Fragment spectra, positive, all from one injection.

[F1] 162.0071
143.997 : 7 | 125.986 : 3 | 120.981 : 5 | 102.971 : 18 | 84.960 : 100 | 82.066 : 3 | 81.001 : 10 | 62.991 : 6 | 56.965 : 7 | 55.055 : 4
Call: Probably not a sample metabolite as such: calcium adduct ion, CaC3H8NO4+. Elutes at 0.9 min.

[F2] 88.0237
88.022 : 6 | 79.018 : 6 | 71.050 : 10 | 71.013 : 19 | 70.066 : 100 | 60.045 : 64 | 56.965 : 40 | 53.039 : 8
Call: Unknown. Elutes at 0.9 min.

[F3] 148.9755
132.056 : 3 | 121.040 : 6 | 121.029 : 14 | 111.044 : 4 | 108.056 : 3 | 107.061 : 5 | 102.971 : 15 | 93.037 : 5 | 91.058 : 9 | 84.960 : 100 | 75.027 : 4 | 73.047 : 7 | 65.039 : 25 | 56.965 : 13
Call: Losses from the precursor: CH2O2 to 102.971, CH2O2 + H2O to 84.960. Elutes at 0.9 min.

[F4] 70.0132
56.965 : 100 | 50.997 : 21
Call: Likely inorganic or metal-containing ion. Elutes at 0.9 min.

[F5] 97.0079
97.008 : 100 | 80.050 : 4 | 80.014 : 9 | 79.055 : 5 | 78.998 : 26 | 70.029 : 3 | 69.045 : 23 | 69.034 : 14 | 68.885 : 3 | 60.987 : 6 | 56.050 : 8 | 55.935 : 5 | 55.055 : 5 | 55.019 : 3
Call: Losses from the precursor: H2O to 78.998, 2 H2O to 60.987. Elutes at 0.9 min.

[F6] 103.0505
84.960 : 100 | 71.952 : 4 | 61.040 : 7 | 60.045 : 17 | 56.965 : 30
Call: Losses from the precursor: HNCO to 60.045. Low-mass fragments fit 60.045 C2H6NO+. Elutes at 1.0 min.

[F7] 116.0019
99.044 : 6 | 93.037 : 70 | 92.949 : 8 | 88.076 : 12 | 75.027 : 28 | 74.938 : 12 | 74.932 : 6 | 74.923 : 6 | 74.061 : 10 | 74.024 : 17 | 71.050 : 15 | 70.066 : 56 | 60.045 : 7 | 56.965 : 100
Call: Unassigned. Elutes at 1.0 min.

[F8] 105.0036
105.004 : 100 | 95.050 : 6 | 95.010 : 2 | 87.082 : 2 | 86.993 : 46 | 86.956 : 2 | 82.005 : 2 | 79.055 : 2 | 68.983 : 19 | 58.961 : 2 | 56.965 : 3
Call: Losses from the precursor: H2O to 86.993, 2 H2O to 68.983. Elutes at 1.0 min.

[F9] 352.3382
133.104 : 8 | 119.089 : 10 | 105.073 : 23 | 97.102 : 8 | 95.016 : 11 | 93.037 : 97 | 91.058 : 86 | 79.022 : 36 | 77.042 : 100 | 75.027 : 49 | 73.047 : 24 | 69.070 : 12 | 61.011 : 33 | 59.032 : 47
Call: Low-mass fragments fit 97.102 C7H13+, 69.070 C5H9+. Elutes at 1.0 min.

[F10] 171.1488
171.149 : 79 <precursor> | 152.953 : 5 | 130.017 : 13 | 106.963 : 5 | 102.022 : 5 | 97.008 : 8 | 89.071 : 46 <C3H9N2O+> | 88.953 : 34 | 83.086 : 23 <C6H11+> | 79.055 : 4 <C6H7+> | 72.045 : 100 <C3H6NO+> | 70.980 : 4 | 60.958 : 5 | 55.055 : 28 <C4H7+>
Call: Ion C9H19N2O+, likely [M+H]+ of C9H18N2O; structure open. Elutes at 1.0 min.
Structure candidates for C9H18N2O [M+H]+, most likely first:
- 3-Cyclohexyl-1,1-dimethylurea, CN(C)C(=O)NC1CCCCC1 24%
- none of these 76%

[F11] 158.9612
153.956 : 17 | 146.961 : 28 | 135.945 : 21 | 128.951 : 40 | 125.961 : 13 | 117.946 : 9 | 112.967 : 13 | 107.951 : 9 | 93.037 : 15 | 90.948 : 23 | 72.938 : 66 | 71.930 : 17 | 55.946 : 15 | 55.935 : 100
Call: Likely inorganic or metal-containing ion. Elutes at 1.0 min.

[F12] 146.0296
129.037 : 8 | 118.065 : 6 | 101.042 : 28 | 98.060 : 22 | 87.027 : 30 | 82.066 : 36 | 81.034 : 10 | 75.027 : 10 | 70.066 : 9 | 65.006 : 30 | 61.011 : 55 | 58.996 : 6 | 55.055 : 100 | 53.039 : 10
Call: Low-mass fragments fit 70.066 C4H8N+, 55.055 C4H7+, 53.039 C4H5+. Elutes at 1.0 min.

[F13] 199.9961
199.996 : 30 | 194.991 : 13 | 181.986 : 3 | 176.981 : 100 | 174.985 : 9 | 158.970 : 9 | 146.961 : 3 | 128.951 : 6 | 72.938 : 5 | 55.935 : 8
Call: Likely inorganic or metal-containing ion. Elutes at 1.0 min.

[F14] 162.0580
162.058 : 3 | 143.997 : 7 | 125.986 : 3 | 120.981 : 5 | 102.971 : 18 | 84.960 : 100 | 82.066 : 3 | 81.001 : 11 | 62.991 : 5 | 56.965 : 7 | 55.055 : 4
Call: Tentative composition C6H12NO2S+. Some main peaks are unassigned, so the spectrum may be mixed. Elutes at 1.0 min.

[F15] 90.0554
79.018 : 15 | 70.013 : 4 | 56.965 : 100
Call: Tentative composition C3H8NO2+. Some main peaks are unassigned, so the spectrum may be mixed. Elutes at 1.0 min.

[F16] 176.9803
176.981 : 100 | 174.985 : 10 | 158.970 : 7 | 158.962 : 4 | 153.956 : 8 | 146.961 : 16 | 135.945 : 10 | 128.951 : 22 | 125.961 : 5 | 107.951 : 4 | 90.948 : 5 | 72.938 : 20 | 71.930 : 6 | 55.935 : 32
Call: Likely inorganic or metal-containing ion. Elutes at 1.0 min.

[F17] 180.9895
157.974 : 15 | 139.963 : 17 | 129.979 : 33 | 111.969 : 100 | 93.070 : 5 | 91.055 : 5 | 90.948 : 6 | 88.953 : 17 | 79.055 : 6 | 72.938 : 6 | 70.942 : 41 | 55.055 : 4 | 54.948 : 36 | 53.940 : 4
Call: Likely inorganic or metal-containing ion. This scan alone may not settle the call. Elutes at 1.0 min.

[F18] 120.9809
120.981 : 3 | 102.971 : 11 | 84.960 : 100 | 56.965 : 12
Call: Likely inorganic or metal-containing ion. Elutes at 1.0 min.

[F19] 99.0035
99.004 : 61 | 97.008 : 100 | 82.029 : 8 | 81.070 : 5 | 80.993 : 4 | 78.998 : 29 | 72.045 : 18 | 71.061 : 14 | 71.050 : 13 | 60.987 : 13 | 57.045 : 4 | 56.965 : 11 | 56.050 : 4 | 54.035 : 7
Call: Losses from the precursor: HF to 78.998. Elutes at 1.0 min.

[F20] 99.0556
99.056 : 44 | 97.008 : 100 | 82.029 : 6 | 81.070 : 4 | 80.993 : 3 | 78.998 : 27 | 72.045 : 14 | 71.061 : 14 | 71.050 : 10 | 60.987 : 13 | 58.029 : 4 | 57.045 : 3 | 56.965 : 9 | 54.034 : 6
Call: Ion C4H7N2O+, likely [M+H]+ of C4H6N2O; structure open. Elutes at 1.1 min.

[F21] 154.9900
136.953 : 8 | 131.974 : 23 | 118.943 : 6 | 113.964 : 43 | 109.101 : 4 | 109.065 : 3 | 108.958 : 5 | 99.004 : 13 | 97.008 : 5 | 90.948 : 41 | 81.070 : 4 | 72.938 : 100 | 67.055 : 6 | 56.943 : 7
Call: Probably not a sample metabolite as such: iron adduct ion, FeC4H7N2O+. Elutes at 1.1 min.

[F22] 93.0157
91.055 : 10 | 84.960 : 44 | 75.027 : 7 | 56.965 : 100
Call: Likely inorganic or metal-containing ion. Elutes at 1.1 min.

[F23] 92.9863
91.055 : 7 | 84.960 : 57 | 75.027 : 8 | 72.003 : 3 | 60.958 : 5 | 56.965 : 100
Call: Likely inorganic or metal-containing ion. Elutes at 1.1 min.

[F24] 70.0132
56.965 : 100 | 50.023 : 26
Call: Likely inorganic or metal-containing ion. This scan alone may not settle the call. Elutes at 1.1 min.

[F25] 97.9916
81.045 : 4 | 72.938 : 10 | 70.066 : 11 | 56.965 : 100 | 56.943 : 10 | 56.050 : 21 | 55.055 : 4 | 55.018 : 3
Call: No annotation. Elutes at 1.1 min.

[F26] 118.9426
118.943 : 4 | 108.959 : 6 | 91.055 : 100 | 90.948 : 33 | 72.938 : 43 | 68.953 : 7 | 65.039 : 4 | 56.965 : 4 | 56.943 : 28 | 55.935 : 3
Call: Probably not a sample metabolite as such: iron adduct ion, FeCH3O3+. Elutes at 1.1 min.

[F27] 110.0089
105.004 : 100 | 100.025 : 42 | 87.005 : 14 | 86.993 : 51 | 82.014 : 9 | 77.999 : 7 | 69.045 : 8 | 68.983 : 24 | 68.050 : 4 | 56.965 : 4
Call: Probably not a sample metabolite as such: magnesium adduct ion, MgC3H4NO2+. Elutes at 1.2 min.

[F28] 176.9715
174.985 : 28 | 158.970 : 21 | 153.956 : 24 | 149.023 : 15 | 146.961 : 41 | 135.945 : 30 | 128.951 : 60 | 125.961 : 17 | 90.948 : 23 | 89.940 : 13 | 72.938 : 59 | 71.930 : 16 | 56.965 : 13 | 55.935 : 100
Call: Likely inorganic or metal-containing ion. Elutes at 1.2 min.

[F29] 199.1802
199.180 : 33 <precursor> | 125.003 : 10 | 107.086 : 6 <C8H11+> | 100.076 : 23 <C5H10NO+> | 97.008 : 10 | 93.037 : 7 | 84.960 : 15 | 83.086 : 11 <C6H11+> | 81.070 : 6 <C6H9+> | 74.097 : 100 <C4H12N+> | 72.045 : 14 <C3H6NO+> | 69.070 : 8 <C5H9+> | 67.055 : 7 <C5H7+> | 55.055 : 14 <C4H7+>
Call: Ion C11H23N2O+, likely [M+H]+ of C11H22N2O; structure open. Elutes at 1.2 min.
Structure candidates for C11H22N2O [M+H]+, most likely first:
- 3-cyclohexyl-1,1-diethylurea, CCN(CC)C(=O)NC1CCCCC1 20%
- none of these 80%

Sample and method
Species: Arabidopsis thaliana
MS platform: Q Exactive
Method: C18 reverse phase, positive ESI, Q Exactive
Genotype: wild type (Col)
Setting: ambient light
Time: 3 h after wounding
Material: leaves
Treatment: wounding
Extract: methanol-water (1:1)
Project: Athaliana WT mutant 0-6h positive mode
MassIVE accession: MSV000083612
